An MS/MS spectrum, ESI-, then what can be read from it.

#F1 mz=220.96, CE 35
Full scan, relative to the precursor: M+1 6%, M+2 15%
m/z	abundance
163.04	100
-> Ion formula probably C8H5Cl2O3-. What was isolated is the M+2 isotope of that ion. RT 2515 s.

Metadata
Listed for the study as a whole: Jatropha curcas, blank sample
MS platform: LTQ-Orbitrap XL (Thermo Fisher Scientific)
Sample: dev stage: stage 1 (female flower-buds); isolate: KDRI2022_SE15_JC0001; tissue: fruit
Dataset: Comparison of fruit metabolites among developmental stages of Jatropha curcas
